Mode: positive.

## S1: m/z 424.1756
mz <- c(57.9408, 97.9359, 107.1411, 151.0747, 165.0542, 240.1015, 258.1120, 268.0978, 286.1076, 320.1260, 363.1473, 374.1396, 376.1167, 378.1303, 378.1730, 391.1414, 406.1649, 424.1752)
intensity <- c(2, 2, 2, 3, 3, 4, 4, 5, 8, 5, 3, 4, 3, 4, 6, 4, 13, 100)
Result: Ion C24H26NO6+, likely [M+H]+ of C24H25NO6; structure open. Class: Quinolines and derivatives. Elutes at 4.0 min.
Ranked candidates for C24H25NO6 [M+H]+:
29% COc1ccc(C2(O)c3ccc4[nH]c(C)c(OC)c(=O)c4c3C3CCC2O3)cc1OC
11% COc1ccc(OC)c(C2(O)c3ccc4[nH]c(C)c(OC)c(=O)c4c3C3CCC2O3)c1
5% COc1ccc(C2(O)c3ccc4[nH]c(C)c(OC)c(=O)c4c3C3CCC2O3)c(OC)c1 (in silico)
55% none of these
Fragment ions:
151.0747 = C9H11O2+
165.0542 = C9H9O3+
240.1015 = C15H14NO2+
258.1120 = C15H16NO3+
268.0978 = C16H14NO3+
286.1076 = C16H16NO4+
320.1260 = C17H20O6+•
363.1473 = C22H21NO4+•
374.1396 = C23H20NO4+
391.1414 = C23H21NO5+•
406.1649 = C24H24NO5+
424.1752 = precursor

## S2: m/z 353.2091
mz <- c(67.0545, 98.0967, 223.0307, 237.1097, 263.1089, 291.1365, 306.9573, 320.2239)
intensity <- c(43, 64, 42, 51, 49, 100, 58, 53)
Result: The ion is C21H30NaO3+. This ion alone may not settle the call. Elutes at 4.0 min.

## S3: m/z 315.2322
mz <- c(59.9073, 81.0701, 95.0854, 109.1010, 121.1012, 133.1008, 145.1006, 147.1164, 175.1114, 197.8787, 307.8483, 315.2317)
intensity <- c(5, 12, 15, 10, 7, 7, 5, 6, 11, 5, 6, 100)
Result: [M+H]+ of C21H30O2; a weak lead is C=CC1CCC2C3=CC(=O)C4CC(O)CCC4(C)C3CCC12C or something close to it. Class: Steroids and steroid derivatives. Elutes at 4.0 min.
Ranked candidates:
6% oxymetholone, CC12CC(=CO)C(=O)CC1CCC1C2CCC2(C)C1CCC2(C)O as [M+H-H2O]+
6% C=CC1CCC2C3=CC(=O)C4CC(O)CCC4(C)C3CCC12C as [M+H]+
5% CC(O)C1CCC2C3C(=O)C=C4CC(O)CCC4(C)C3CCC12C as [M+H-H2O]+
83% none of these
Fragment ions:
81.0701 = C6H9+
95.0854 = C7H11+
109.1010 = C8H13+
121.1012 = C9H13+
133.1008 = C10H13+
145.1006 = C11H13+
147.1164 = C11H15+
175.1114 = C12H15O+
315.2317 = precursor

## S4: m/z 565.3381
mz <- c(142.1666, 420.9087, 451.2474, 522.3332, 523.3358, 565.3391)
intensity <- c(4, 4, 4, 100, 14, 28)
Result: Precursor loses HNCO to 522.3332. Candidate ion formulas, none certain: C32H45N4O5+ 0.08. Elutes at 4.1 min.

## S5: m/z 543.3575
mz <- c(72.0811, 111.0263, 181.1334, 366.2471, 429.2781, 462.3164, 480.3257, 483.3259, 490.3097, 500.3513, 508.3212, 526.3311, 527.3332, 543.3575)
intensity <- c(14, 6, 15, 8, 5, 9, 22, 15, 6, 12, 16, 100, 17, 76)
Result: Precursor loses NH3 to 526.3311, H2O + NH3 to 508.3212, HNCO to 500.3513. Candidate ion formulas, none certain: C35H47N2O3+ 0.78; C27H51N4O5S+ 0.22. Assuming C35H47N2O3+: main product ions: 526.3311 C35H44NO3+, 508.3212 C35H42NO2+, 500.3513 C34H46NO2+, 490.3097 C35H40NO+, 483.3259 C34H43O2+, 480.3257 C34H42NO+, 462.3164 C34H40N+, 429.2781 C30H37O2+, 181.1334 C10H17N2O+, 72.0811 C4H10N+. Elutes at 4.1 min.

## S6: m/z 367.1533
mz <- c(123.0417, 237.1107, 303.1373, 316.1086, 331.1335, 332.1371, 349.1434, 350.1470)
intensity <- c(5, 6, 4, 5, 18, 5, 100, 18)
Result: Precursor loses H2O to 349.1434, 2 H2O to 331.1335. Candidate ion formulas, none certain: C22H23O5+ 0.80; C14H27N2O7S+ 0.20. Assuming C22H23O5+: peaks explained: 349.1434 C22H21O4+, 331.1335 C22H19O3+, 303.1373 C21H19O2+. Elutes at 4.1 min.

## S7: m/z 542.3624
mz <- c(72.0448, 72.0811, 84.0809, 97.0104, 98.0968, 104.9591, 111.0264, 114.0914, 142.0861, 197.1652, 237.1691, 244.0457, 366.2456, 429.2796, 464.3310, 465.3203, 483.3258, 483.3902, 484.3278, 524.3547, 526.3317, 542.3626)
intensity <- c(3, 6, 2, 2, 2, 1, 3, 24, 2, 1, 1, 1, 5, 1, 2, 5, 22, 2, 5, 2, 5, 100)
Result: Fragments with one fitting formula: 142.0861 C7H12NO2+, 114.0914 C6H12NO+, 98.0968 C6H12N+, 84.0809 C5H10N+, 72.0811 C4H10N+, 72.0448 C3H6NO+. Candidate ion formulas, none certain: C28H52N3O5S+ 0.14. Elutes at 4.1 min.

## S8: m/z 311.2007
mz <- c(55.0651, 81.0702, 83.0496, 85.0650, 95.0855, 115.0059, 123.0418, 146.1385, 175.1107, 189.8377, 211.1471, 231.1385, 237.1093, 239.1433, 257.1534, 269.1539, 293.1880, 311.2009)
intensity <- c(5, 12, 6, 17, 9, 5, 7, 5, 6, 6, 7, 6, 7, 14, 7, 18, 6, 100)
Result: Ion formula probably C21H27O2+. Elutes at 4.2 min.
Fragment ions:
81.0702 = C6H9+
83.0496 = C5H7O+
85.0650 = C5H9O+
95.0855 = C7H11+
231.1385 = C15H19O2+
239.1433 = C17H19O+
257.1534 = C17H21O2+
269.1539 = C18H21O2+
311.2009 = precursor

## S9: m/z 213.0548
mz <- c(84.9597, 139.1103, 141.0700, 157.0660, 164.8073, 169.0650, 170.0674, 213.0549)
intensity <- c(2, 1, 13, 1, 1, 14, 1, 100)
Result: Likely urolithin B, O=c1oc2cc(O)ccc2c2ccccc12 (C13H8O3, [M+H]+). Class: Coumarins and derivatives. Elutes at 4.3 min.
Ranked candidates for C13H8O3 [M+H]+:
84% urolithin B, O=c1oc2cc(O)ccc2c2ccccc12
16% none of these
Fragment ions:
141.0700 = C11H9+
169.0650 = C12H9O+
213.0549 = precursor

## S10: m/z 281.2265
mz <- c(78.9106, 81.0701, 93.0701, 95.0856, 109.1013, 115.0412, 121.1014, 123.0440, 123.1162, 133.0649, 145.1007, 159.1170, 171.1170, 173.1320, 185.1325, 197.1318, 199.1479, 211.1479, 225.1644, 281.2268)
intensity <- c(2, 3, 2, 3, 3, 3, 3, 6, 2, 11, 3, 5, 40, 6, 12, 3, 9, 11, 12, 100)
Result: Ion formula probably C21H29+. The call may need more than this one scan. Elutes at 4.4 min.
Fragment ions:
81.0701 = C6H9+
93.0701 = C7H9+
95.0856 = C7H11+
109.1013 = C8H13+
121.1014 = C9H13+
123.1162 = C9H15+
145.1007 = C11H13+
159.1170 = C12H15+
171.1170 = C13H15+
173.1320 = C13H17+
185.1325 = C14H17+
197.1318 = C15H17+
199.1479 = C15H19+
211.1479 = C16H19+
225.1644 = C17H21+
281.2268 = precursor

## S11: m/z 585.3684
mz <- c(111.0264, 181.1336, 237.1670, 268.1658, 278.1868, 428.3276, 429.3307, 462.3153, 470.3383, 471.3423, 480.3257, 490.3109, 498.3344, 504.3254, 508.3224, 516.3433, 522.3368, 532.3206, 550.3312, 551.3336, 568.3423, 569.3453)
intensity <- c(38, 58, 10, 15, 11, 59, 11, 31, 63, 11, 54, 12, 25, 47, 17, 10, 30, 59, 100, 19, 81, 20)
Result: Precursor loses NH3 to 568.3423, H2O + NH3 to 550.3312. Candidate ion formulas, none certain: C29H53N4O6S+ 0.44. Elutes at 4.6 min.

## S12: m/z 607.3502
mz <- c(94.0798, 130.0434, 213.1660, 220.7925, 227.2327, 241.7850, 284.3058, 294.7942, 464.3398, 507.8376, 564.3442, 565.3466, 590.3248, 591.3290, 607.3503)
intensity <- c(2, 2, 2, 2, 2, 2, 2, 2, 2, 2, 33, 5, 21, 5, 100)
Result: Precursor loses NH3 to 590.3248, HNCO to 564.3442. Candidate ion formulas, none certain: C29H52N4NaO6S+ 0.98. If right, neutral C29H52N4O6S, [M+Na]+. Assuming C29H52N4NaO6S+: assigned ions: 590.3248 C29H49N3NaO6S+, 564.3442 C28H51N3NaO5S+, 464.3398 C24H50NO5S+, 284.3058 C17H38N3+, 130.0434 C4H8N3S+. Elutes at 4.6 min.

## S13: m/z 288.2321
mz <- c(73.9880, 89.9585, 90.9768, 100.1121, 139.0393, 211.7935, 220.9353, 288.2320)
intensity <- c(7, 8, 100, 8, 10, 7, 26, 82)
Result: Ion formula probably C19H30NO+. Some main peaks are unassigned, so the spectrum may be mixed. Elutes at 4.6 min.

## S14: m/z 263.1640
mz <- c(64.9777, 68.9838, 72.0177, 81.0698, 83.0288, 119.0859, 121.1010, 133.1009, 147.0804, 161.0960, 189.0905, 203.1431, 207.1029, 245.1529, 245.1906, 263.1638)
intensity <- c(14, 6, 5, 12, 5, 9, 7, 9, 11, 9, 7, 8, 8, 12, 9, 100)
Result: The ion is C16H23O3+. Elutes at 4.6 min.
Fragment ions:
81.0698 = C6H9+
119.0859 = C9H11+
121.1010 = C9H13+
133.1009 = C10H13+
147.0804 = C10H11O+
161.0960 = C11H13O+
189.0905 = C12H13O2+
203.1431 = C14H19O+
245.1529 = C16H21O2+
263.1638 = precursor

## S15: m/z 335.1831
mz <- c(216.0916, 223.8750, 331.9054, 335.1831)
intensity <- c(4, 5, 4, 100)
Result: Ion formula probably C17H28NaO5+. Elutes at 5.0 min.

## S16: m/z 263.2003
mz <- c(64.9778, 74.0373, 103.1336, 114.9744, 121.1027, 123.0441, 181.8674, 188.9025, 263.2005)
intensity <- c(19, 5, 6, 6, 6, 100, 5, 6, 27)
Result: Ion formula probably C17H27O2+. Elutes at 5.2 min.
Ranked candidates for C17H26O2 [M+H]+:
30% decyl benzoate, CCCCCCCCCCOC(=O)c1ccccc1
6% 7-methylnonyl benzoate, CCC(C)CCCCCCOC(=O)c1ccccc1
4% 8-methylnonyl benzoate, CC(C)CCCCCCCOC(=O)c1ccccc1
60% none of these
Fragment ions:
123.0441 = C7H7O2+
263.2005 = precursor

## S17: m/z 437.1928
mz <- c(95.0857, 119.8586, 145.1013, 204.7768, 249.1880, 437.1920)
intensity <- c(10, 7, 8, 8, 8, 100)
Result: [M+Na]+ of C24H30O6; best candidate, uncertain: Eplerenone, COC(=O)C1CC2=CC(=O)CCC2(C)C23OC2CC2(C)C(CCC24CCC(=O)O4)C13. Elutes at 5.3 min.

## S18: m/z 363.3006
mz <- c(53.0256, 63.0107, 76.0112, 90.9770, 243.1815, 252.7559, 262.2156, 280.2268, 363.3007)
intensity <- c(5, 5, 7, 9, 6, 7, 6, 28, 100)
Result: Ion formula probably C22H39N2O2+. Elutes at 5.3 min.
Fragment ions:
63.0107 = C4HN+•
280.2268 = C17H30NO2+
363.3007 = precursor

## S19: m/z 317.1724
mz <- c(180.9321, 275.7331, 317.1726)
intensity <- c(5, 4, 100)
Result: The ion is C17H26NaO4+. This ion alone may not settle the call. Elutes at 5.9 min.

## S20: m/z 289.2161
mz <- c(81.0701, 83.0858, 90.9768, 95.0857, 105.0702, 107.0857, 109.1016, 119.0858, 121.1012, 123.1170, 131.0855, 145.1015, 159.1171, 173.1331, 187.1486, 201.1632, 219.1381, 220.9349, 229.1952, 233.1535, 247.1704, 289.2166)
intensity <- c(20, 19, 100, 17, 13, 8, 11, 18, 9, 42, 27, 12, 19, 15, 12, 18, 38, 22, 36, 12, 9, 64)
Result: The ion is C19H29O2+. Elutes at 5.9 min.
Fragment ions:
81.0701 = C6H9+
83.0858 = C6H11+
95.0857 = C7H11+
105.0702 = C8H9+
107.0857 = C8H11+
109.1016 = C8H13+
119.0858 = C9H11+
121.1012 = C9H13+
123.1170 = C9H15+
131.0855 = C10H11+
145.1015 = C11H13+
159.1171 = C12H15+
173.1331 = C13H17+
187.1486 = C14H19+
201.1632 = C15H21+
219.1381 = C14H19O2+
229.1952 = C17H25+
233.1535 = C15H21O2+
247.1704 = C16H23O2+
289.2166 = precursor

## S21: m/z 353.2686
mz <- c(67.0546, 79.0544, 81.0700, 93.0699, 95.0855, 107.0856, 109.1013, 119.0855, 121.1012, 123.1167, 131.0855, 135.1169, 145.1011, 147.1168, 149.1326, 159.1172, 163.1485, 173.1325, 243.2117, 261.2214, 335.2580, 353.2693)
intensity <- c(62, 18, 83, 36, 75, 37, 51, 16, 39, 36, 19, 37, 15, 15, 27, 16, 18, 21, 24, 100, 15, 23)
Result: A weak lead: MG 18:3, C21H36O4, [M+H]+. Elutes at 6.0 min.
Fragment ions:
67.0546 = C5H7+
79.0544 = C6H7+
81.0700 = C6H9+
93.0699 = C7H9+
95.0855 = C7H11+
107.0856 = C8H11+
109.1013 = C8H13+
119.0855 = C9H11+
121.1012 = C9H13+
123.1167 = C9H15+
131.0855 = C10H11+
135.1169 = C10H15+
145.1011 = C11H13+
147.1168 = C11H15+
149.1326 = C11H17+
159.1172 = C12H15+
163.1485 = C12H19+
173.1325 = C13H17+
243.2117 = C18H27+
261.2214 = C18H29O+
335.2580 = C21H35O3+
353.2693 = precursor

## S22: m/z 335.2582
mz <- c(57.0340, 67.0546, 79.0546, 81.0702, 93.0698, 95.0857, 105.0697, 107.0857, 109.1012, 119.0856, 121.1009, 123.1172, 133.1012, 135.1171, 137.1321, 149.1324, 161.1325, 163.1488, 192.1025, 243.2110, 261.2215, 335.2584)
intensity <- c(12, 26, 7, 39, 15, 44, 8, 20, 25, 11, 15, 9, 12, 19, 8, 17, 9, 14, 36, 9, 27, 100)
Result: Ion C21H35O3+, likely [M+H-H2O]+ of C21H36O4; structure open. Elutes at 6.1 min.
Fragment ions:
57.0340 = C3H5O+
67.0546 = C5H7+
79.0546 = C6H7+
81.0702 = C6H9+
93.0698 = C7H9+
95.0857 = C7H11+
105.0697 = C8H9+
107.0857 = C8H11+
109.1012 = C8H13+
119.0856 = C9H11+
121.1009 = C9H13+
123.1172 = C9H15+
133.1012 = C10H13+
135.1171 = C10H15+
137.1321 = C10H17+
149.1324 = C11H17+
161.1325 = C12H17+
163.1488 = C12H19+
243.2110 = C18H27+
261.2215 = C18H29O+
335.2584 = precursor

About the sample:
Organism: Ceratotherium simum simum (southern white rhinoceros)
Acquired on: Q Exactive
Health: healthy
Method: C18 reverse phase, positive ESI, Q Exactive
Material: feces
Extract: methanol-water (1:1)
Sex: male
Title: SD Zoo - Rhino fecal samples 2019
